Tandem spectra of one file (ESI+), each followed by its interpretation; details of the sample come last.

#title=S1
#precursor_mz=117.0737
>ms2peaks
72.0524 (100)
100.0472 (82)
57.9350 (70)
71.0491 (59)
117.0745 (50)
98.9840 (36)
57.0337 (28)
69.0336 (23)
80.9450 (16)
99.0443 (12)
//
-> Ion formula C5H10NO2+; adduct and structure open. The selected precursor is its M+1 isotope peak. tR 4.8 min.

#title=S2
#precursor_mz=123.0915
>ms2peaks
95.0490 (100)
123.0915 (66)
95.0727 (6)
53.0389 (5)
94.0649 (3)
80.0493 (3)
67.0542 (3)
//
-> Ion formula C7H11N2+; adduct and structure open. This scan alone may not settle the call. tR 4.8 min.

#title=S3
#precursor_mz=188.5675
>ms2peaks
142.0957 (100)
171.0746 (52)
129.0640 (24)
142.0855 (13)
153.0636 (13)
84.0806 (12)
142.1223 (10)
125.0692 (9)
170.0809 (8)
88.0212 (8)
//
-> Not annotated. tR 4.8 min.

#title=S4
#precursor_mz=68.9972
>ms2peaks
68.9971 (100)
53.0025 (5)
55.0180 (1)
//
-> Best ion formula, uncertain: C3HO2+. May be an in-source fragment. tR 4.9 min.

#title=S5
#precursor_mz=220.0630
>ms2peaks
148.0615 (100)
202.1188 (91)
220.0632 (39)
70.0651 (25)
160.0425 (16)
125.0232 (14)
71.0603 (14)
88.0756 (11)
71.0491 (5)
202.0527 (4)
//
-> Best ion formula, uncertain: C8H14NO4S+. Another ion of the same compound would help confirm this. tR 4.9 min.

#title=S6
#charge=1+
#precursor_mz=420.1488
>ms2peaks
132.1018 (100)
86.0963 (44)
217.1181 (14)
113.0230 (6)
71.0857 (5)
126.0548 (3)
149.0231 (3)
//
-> Small ions: 132.1018 C6H14NO2+, 113.0230 C5H5O3+, 86.0963 C5H12N+. Often a marker: 86.0963 (leucine or isoleucine immonium); isomers are possible. tR 5.0 min.

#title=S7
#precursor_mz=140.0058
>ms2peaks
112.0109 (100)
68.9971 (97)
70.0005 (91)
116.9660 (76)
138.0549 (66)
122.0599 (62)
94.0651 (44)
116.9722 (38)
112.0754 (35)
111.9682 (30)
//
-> Ion formula C6H3O4+; adduct and structure open. The selected precursor is its M+1 isotope peak. tR 5.0 min.

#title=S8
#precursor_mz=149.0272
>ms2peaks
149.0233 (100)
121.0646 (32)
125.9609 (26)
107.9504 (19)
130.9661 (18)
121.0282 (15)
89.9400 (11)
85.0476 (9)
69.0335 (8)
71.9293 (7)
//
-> Small ions: 69.0335 C4H5O+. tR 5.0 min.

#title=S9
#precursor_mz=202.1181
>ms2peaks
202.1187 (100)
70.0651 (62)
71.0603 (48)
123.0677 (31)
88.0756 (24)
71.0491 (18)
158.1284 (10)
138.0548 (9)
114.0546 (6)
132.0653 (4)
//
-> Ion C8H16N3O3+, likely [M+H]+ of C8H15N3O3; structure open. tR 5.2 min.
Possible structures for C8H15N3O3 [M+H]+ (probability): 5-(3,3'-dimethylguanidino)-2-oxopentanoate, CN=C(NC)NCCCC(=O)C(=O)O 0.24 | 2-Oxo-5-(3,3-dimethylguanidine-1-yl)pentanoic acid, CN(C)C(N)=NCCCC(=O)C(=O)O 0.14 | something else 0.62
Peak assignments: 202.1187 C8H16N3O3+ (precursor) | 158.1284 C7H16N3O+ loss of CO2 | 138.0548 C7H8NO2+ loss of CH8N2O | 132.0653 C5H10NO3+ loss of C3H6N2 | 123.0677 C7H9NO+• | 114.0546 C5H8NO2+ loss of C3H8N2O | 88.0756 C4H10NO+ | 71.0603 C3H7N2+ | 71.0491 C4H7O+ | 70.0651 C4H8N+

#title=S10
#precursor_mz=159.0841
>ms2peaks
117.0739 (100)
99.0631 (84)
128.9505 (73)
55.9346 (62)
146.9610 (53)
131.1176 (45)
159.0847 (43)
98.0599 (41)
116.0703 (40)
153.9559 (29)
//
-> Ion formula C7H12NO3+; adduct and structure open. The selected precursor is its M+1 isotope peak. tR 5.2 min.

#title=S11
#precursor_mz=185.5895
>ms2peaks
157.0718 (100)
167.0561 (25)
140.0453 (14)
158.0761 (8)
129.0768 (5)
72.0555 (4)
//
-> Not annotated. tR 5.3 min.

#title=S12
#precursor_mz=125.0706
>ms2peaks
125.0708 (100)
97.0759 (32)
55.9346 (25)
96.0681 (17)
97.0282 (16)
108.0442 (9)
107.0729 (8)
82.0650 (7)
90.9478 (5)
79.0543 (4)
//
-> Ion formula C6H9N2O+; adduct and structure open. tR 5.3 min.

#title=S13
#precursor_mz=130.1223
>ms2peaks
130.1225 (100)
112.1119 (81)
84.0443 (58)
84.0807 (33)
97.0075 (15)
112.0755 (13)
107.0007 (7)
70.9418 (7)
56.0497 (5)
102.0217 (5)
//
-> Best ion formula, uncertain: C7H16NO+. tR 5.3 min.
Peak assignments: 130.1225 C7H16NO+ (precursor) | 112.1119 C7H14N+ loss of H2O | 84.0807 C5H10N+ loss of C2H6O | 56.0497 C3H6N+ loss of C4H10O

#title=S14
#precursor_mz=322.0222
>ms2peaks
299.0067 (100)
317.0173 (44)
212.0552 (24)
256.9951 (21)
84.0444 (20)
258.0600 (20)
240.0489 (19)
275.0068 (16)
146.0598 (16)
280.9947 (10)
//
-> Small ions: 84.0444 C4H6NO+. Often a marker: 84.0444 (glutamate or glutamine fragment); isomers are possible. tR 5.3 min.

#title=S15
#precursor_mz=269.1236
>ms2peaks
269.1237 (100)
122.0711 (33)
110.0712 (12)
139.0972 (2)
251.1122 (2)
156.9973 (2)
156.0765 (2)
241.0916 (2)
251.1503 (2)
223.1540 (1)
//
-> Best ion formula, uncertain: C11H17N4O4+. tR 5.3 min.
Peak assignments: 269.1237 C11H17N4O4+ (precursor) | 156.0765 C6H10N3O2+ | 139.0972 C6H11N4+ | 122.0711 C6H8N3+ | 110.0712 C5H8N3+

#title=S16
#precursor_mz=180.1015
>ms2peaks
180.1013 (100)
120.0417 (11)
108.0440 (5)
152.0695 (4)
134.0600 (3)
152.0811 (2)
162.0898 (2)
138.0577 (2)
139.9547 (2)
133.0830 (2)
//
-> Ion C10H14NO2+, likely [M+H]+ of C10H13NO2; structure open. tR 5.3 min.

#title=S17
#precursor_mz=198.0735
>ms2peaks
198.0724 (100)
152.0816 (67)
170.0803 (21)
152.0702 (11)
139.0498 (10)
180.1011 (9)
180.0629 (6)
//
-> Best ion formula, uncertain: C7H13NNaO4+. Another ion of the same compound would help confirm this. tR 5.4 min.

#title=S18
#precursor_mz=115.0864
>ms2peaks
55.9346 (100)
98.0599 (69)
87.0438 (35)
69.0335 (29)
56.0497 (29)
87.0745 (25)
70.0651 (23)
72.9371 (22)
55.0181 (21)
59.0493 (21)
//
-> Ion C5H11N2O+, likely [M+H]+ of C5H10N2O; structure open. tR 5.4 min.

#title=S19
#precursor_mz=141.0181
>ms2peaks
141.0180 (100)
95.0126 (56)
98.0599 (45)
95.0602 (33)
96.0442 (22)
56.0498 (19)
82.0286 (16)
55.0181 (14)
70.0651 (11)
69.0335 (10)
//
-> Precursor loses CH2O2 to 95.0126, C3H2O3 to 55.0181. Small ions: 95.0126 C5H3O2+, 69.0335 C4H5O+, 55.0181 C3H3O+. tR 5.4 min.

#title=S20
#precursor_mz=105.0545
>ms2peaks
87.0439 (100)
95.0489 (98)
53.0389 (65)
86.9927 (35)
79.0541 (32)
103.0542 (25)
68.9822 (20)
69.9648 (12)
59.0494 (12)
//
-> Ion C4H9O3+, likely [M+H]+ of C4H8O3; structure open. tR 5.4 min.

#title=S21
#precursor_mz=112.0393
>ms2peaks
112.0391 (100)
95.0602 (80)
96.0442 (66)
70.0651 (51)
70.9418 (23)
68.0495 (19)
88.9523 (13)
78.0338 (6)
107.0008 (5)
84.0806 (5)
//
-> Best ion formula, uncertain: C5H6NO2+. tR 5.5 min.

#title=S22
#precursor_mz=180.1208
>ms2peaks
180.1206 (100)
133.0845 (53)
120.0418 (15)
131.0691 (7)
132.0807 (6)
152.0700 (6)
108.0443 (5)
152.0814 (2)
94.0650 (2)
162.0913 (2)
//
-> Ion formula C10H15N2O+; adduct and structure open. The selected precursor is its M+1 isotope peak. tR 5.5 min.

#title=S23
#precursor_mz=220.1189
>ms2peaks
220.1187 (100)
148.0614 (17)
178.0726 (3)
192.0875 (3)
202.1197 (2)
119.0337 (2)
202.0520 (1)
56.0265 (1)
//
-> Tentatively Zeatin, CC(=CCNc1nc[nH]c2ncnc1-2)CO (C10H13N5O, [M+H]+). tR 5.6 min.
Possible structures for C10H13N5O [M+H]+ (probability): Zeatin, CC(=CCNc1nc[nH]c2ncnc1-2)CO 0.61 | CC(C)C1OC1c1nc(N)c2nc[nH]c2n1 (in silico) 0.04 | 1-(7H-purin-6-yl)piperidin-4-ol, OC1CCN(c2ncnc3nc[nH]c23)CC1 0.03 | something else 0.32
Peak assignments: 220.1187 C10H14N5O+ (precursor) | 192.0875 C8H10N5O+ loss of C2H4 | 178.0726 C7H8N5O+ loss of C3H6 | 148.0614 C6H6N5+ loss of C4H8O

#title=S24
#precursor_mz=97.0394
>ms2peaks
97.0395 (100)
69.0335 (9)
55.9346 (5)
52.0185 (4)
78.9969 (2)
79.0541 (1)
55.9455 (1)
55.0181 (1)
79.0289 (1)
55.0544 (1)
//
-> Ion formula C4H5N2O+; adduct and structure open. May be an in-source fragment. tR 5.6 min.

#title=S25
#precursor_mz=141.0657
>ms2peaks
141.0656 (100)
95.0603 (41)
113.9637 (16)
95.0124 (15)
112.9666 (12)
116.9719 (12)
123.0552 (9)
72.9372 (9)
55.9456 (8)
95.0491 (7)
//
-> Ion C6H9N2O2+, likely [M+H]+ of C6H8N2O2; structure open. tR 5.6 min.

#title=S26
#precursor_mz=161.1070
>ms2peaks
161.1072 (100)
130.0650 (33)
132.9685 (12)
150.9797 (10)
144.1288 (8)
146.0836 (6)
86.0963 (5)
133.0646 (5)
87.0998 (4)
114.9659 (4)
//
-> Ion C10H13N2+, likely [M+H]+ of C10H12N2; structure open. tR 5.7 min.

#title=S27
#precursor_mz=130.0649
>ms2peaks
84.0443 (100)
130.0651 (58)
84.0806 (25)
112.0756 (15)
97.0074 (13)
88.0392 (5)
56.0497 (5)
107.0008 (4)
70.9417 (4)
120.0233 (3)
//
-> Best ion formula, uncertain: C9H8N+. May be an in-source fragment. tR 5.7 min.

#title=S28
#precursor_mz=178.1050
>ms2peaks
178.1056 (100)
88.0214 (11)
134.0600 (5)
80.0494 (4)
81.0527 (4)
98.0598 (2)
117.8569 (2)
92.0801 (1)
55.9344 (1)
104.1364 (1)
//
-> Unknown. tR 5.7 min.

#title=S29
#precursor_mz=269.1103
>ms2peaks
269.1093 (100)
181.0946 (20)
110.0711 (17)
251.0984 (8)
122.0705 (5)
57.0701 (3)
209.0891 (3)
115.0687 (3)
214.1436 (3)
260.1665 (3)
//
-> Tentatively Val-Glu, CC(C)C(N)C(=O)NC(CCC(=O)O)C(=O)O or a related isomer (C10H18N2O5, [M+Na]+). tR 5.7 min.

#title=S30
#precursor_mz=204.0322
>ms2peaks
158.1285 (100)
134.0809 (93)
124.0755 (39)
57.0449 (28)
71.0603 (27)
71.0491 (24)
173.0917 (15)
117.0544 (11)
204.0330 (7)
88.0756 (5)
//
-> Precursor loses SO3 to 124.0755. Small ions: 124.0755 C7H10NO+, 117.0544 C5H9O3+, 71.0491 C4H7O+. tR 5.8 min.

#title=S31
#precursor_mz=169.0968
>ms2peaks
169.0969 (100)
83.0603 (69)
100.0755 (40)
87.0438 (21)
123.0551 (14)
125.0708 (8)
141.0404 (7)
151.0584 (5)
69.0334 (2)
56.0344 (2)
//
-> Ion C8H13N2O2+, likely [M+H]+ of C8H12N2O2; structure open. tR 5.8 min.
Peak assignments: 169.0969 C8H13N2O2+ (precursor) | 125.0708 C6H9N2O+ loss of C2H4O | 123.0551 C6H7N2O+ loss of C2H6O | 100.0755 C5H10NO+ loss of C3H3NO | 87.0438 C4H7O2+ loss of C4H6N2 | 83.0603 C4H7N2+ loss of C4H6O2

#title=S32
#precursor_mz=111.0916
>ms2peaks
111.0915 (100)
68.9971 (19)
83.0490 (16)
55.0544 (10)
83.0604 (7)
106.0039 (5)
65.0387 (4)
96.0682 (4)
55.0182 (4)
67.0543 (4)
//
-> Ion formula C6H11N2+; adduct and structure open. tR 5.9 min.

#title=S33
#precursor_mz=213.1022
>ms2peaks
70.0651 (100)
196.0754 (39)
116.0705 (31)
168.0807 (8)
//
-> Precursor loses NH3 to 196.0754. tR 5.9 min.

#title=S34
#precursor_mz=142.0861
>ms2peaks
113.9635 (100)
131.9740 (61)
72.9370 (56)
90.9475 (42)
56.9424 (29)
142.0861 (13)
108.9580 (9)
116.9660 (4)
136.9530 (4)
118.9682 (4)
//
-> Best ion formula, uncertain: C7H12NO2+. Another ion of the same compound would help confirm this. Some main peaks are unassigned, so the spectrum may be mixed. tR 6.0 min.

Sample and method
Organism: Homo sapiens
Preparation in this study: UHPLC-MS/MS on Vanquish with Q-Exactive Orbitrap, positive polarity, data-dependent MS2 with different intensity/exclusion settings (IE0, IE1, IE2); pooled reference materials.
Treatment: smokers
Method: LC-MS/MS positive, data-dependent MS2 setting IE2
Material: urine
Study: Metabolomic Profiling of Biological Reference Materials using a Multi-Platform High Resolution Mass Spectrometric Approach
Tags: Metabolomics, Biofluid
Accession: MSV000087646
